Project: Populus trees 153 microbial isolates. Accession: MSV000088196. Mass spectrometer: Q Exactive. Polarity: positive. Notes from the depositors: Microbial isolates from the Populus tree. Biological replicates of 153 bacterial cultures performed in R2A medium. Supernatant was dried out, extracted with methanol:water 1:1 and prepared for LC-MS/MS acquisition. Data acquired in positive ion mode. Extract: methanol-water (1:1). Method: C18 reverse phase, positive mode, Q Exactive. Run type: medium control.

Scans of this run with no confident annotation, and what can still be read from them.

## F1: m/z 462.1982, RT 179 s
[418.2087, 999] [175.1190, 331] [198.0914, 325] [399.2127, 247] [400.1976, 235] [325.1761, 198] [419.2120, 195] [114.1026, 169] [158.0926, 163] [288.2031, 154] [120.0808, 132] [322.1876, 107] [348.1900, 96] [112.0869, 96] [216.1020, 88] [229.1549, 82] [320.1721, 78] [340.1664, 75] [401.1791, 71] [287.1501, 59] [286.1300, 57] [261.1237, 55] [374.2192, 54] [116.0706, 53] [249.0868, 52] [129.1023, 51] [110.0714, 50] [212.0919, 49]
Neutral losses: CO2 to 418.2087. By mass alone: 158.0926 C6H12N3O2+, 116.0706 C5H10NO2+, 114.1026 C5H12N3+, 112.0869 C5H10N3+, 110.0714 C5H8N3+. Ranked ion formulas (unconfirmed): C21H28N5O7+, score 0.18. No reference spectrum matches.

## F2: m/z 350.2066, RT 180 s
[120.0808, 999] [191.1179, 847] [C11H15N2O+] [216.1021, 478] [C13H14NO2+] [140.0706, 282] [C7H10NO2+] [262.1075, 264] [C14H16NO4+] [186.0761, 257] [C8H12NO4+] [304.1180, 198] [130.0652, 187] [C9H8N+] [219.1129, 135] [C12H15N2O2+] [244.0969, 124] [166.0863, 103] [C9H12NO2+] [157.1337, 100] [C8H17N2O+] [279.1704, 91] [C15H23N2O3+] [168.0655, 74] [C8H10NO3+] [192.1020, 71] [C11H14NO2+] [214.0710, 66] [192.1212, 50] [121.0841, 47] [132.1019, 44] [C6H14NO2+] [258.1129, 43] [C15H16NO3+]
[M+H]+ of C18H27N3O4; a weak lead is Leu-Ala-Phe, CC(C)CC(N)C(=O)NC(C)C(=O)NC(Cc1ccccc1)C(=O)O or something close to it. (p = 0.51)

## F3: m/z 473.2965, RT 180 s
[158.0966, 999] [C11H12N+] [243.1341, 939] [C11H19N2O4+] [228.1233, 890] [C11H18NO4+] [244.0817, 780] [C10H14NO6+] [298.1915, 690] [473.2975, 653] [C22H41N4O7+ (precursor)] [185.1074, 619] [C12H13N2+] [231.1705, 473] [C11H23N2O3+] [129.1023, 465] [225.1235, 453] [C11H17N2O3+] [215.1392, 417] [C10H19N2O3+] [261.1446, 401] [C11H21N2O5+] [214.1075, 370] [C10H16NO4+] [196.0758, 337] [C13H10NO+] [148.0604, 317] [C5H10NO4+] [246.1814, 256] [C11H24N3O3+] [147.1129, 254] [C6H15N2O2+] [212.0919, 244] [C10H14NO4+] [327.1920, 242] [C16H27N2O5+] [226.0710, 231] [C10H12NO5+] [342.2024, 215] [C16H28N3O5+] [186.1121, 211] [182.1177, 204] [C10H16NO2+] [271.1287, 201] [C12H19N2O5+] [229.1549, 188] [C11H21N2O3+] [326.1839, 187] [C16H26N2O5+•] [325.1764, 186] [C16H25N2O5+] [253.1183, 166] [C12H17N2O4+]
Tentative composition C22H41N4O7+. (p = 0.72)

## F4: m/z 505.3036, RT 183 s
[229.1548, 999] [C11H21N2O3+] [461.2871, 141] [C25H39N3O5+•] [249.1598, 107] [C14H21N2O2+] [314.2186, 82] [230.1583, 76] [253.1659, 52] [C12H21N4O2+] [136.0757, 51] [C8H10NO+]
[M+H]+ of C26H40N4O6; a weak lead is Neuromedin N (1-4), CCC(C)C(N)C(=O)N1CCCC1C(=O)NC(Cc1ccc(O)cc1)C(=O)NC(C(=O)O)C(C)CC or something close to it. A better scan would help confirm this. (p = 0.52)

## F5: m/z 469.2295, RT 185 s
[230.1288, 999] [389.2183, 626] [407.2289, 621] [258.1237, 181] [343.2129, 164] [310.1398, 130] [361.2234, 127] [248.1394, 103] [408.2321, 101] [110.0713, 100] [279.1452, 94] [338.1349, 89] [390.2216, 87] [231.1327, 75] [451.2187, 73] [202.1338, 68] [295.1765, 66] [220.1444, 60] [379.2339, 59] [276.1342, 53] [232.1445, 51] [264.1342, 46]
By mass alone: 110.0713 C5H8N3+. Ranked ion formulas (unconfirmed): C21H33N4O8+, score 0.35. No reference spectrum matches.

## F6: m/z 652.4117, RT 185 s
[133.0859, 999] [C6H13O3+] [229.1549, 260] [213.1232, 222] [177.1122, 218] [C8H17O4+] [263.1390, 190] [279.1334, 140] [343.1660, 140] [129.1022, 131] [136.0758, 123] [120.0807, 108] [110.0712, 107] [313.1546, 94] [131.0701, 89] [C6H11O3+] [361.1756, 79] [287.1960, 78] [227.1752, 77] [128.1068, 77] [302.1713, 71] [116.0705, 70] [371.1599, 68] [156.0768, 61] [215.1387, 56] [212.0914, 55] [C10H14NO4+] [323.1969, 53] [255.1696, 53] [298.1277, 52] [C14H20NO6+] [245.1130, 49] [195.1490, 48]
Likely HO-PEG14-OH, OCCOCCOCCOCCOCCOCCOCCOCCOCCOCCOCCOCCOCCOCCO or a close isomer (C28H58O15, [M+NH4]+). (p = 0.75).
Chance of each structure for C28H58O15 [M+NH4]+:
HO-PEG14-OH, OCCOCCOCCOCCOCCOCCOCCOCCOCCOCCOCCOCCOCCOCCO: 0.34
something else: 0.66

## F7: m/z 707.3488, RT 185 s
[365.1684, 999] [251.1367, 405] [C11H20N2NaO3+] [366.1717, 111]
Tentative composition C32H52N4NaO12+. (p = 0.87)

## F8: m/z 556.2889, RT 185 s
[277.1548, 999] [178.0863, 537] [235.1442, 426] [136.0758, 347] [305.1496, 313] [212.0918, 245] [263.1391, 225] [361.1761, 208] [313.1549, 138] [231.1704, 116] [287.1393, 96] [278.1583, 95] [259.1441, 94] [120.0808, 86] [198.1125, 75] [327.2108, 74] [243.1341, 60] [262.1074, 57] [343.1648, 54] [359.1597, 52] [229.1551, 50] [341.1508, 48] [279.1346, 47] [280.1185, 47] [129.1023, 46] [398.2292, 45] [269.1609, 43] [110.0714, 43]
By mass alone: 136.0758 C8H10NO+. Often a marker: 136.0758 (tyrosine immonium); isomers are possible. No formula scored well. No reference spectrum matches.
